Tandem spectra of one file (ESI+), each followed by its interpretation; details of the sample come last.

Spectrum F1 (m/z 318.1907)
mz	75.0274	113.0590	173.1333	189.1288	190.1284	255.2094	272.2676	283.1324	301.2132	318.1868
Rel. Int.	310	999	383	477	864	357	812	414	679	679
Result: Fragments with one fitting formula: 173.1333 C13H17+. Observed at 22.8 min.

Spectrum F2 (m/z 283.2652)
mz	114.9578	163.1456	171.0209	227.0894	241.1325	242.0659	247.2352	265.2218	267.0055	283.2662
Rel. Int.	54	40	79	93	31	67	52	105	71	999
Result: Tentative composition C18H35O2+. Observed at 22.9 min.

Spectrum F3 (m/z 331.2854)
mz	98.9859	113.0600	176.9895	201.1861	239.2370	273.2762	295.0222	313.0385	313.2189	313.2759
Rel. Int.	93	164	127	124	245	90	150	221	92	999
assignment	-	C6H9O2+	-	C12H25O2+ (C7H14O2 lost)	C16H31O+ (C3H8O3 lost)	-	-	-	-	C19H37O3+ (H2O lost)
Result: Tentatively the lipid MG 16:0 (C19H38O4, [M+H]+). Observed at 23.2 min.

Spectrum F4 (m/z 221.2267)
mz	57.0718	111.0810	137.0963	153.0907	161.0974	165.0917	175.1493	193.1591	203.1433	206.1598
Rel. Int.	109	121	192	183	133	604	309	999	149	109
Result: Tentative composition C16H29+. The call may need more than this one scan. Observed at 24.1 min.

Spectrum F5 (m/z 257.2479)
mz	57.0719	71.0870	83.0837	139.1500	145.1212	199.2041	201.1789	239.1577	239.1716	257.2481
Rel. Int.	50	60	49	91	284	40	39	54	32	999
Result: Likely formula C16H32O2 ([M+H]+, ion C16H33O2+). Observed at 24.1 min.

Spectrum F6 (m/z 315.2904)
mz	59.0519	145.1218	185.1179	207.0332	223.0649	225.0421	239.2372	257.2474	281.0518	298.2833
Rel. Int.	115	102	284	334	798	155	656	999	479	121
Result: Likely formula C19H38O3 ([M+H]+, ion C19H39O3+). Observed at 24.1 min.

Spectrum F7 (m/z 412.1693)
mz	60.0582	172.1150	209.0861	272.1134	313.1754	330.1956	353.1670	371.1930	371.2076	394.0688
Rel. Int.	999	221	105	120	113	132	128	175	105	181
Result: Candidate ion formulas, none certain: C22H26N3O3S+ (62% of fragment height). Observed at 24.5 min.

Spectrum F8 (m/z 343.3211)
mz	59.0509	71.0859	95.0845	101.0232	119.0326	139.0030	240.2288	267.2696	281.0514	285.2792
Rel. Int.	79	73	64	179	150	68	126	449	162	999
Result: Candidate ion formulas, none certain: C21H43O3+ (46% of fragment height). Top candidate: [M+H]+ of C21H42O3. Assuming C21H43O3+: fragments: 285.2792 C18H37O2+, 267.2696 C18H35O+, 71.0859 C5H11+. Observed at 25.2 min.

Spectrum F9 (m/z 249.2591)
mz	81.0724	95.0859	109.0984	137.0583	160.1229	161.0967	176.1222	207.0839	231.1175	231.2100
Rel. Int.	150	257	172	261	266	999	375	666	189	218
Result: Tentative composition C18H33+. Another ion of the same compound would help confirm this. Some main peaks are unassigned, so the spectrum may be mixed. Observed at 25.2 min.

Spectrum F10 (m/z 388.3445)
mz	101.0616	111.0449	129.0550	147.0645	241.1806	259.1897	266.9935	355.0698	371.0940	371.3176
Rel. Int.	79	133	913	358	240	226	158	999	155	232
assignment	C5H9O2+	C6H7O2+	C6H9O3+	C6H11O4+	-	C14H27O4+ (C8H19N lost)	-	-	-	C22H43O4+ (NH3 lost)
Result: Likely formula C22H42O4 ([M+NH4]+, ion C22H46NO4+). Observed at 26.2 min.
Structure candidates for C22H42O4 [M+NH4]+, most likely first: Di(2-ethylhexyl) adipate, CCCCC(CC)COC(=O)CCCCC(=O)OCC(CC)CCCC 0.30; Dioctyl adipate, CCCCCCCCOC(=O)CCCCC(=O)OCCCCCCCC 0.15; dioctan-2-yl hexanedioate, CCCCCCC(C)OC(=O)CCCCC(=O)OC(C)CCCCCC 0.03; something else 0.52

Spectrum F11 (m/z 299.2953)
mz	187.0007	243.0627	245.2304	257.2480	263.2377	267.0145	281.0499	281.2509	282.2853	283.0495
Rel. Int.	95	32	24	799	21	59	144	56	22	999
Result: Composition C19H39O2+; not identified further. Some main peaks are unassigned, so the spectrum may be mixed. Observed at 26.9 min.

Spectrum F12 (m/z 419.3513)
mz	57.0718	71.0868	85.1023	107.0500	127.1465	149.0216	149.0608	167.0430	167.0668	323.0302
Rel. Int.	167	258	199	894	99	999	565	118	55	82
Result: Fragments with one fitting formula: 85.1023 C6H13+, 71.0868 C5H11+. Observed at 27.2 min.

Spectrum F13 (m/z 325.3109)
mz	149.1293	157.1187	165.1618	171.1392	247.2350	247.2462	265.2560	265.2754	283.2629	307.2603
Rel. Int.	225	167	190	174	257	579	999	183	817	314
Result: Likely formula C21H40O2 ([M+H]+, ion C21H41O2+). Observed at 27.2 min.

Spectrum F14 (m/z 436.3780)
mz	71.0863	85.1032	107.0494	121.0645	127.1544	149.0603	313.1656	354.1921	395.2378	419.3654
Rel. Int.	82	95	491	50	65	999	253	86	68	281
assignment	C5H11+	-	C7H7O+	C8H9O+	-	C9H9O2+	-	-	-	-
Result: Tentative composition C27H50NO3+. Another ion of the same compound would help confirm this. Observed at 27.2 min.

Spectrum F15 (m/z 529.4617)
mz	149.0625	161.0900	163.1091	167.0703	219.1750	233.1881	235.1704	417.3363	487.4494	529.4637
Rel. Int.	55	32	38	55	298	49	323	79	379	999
assignment	-	-	-	C9H11O3+	C15H23O+	-	C15H23O2+	C27H45O3+ (C8H16 lost)	C33H59O2+ (C2H2O lost)	C35H61O3+ (precursor)
Result: Tentative composition C35H61O3+. Observed at 28.7 min.
Structure candidates for C35H60O3 [M+H]+, most likely first: CCCCCCCCCCCCCCCCCCOC(=O)C=Cc1cc(C(C)(C)C)c(O)c(C(C)(C)C)c1 0.12; something else 0.88

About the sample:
Mass spectrometer: TripleTOF 5600
Study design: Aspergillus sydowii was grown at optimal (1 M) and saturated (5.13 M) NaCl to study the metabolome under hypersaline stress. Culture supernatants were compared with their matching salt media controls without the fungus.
Run type: blank
Method: TripleTOF 5600+ positive, Phenyl-Hexyl nanoLC
Title: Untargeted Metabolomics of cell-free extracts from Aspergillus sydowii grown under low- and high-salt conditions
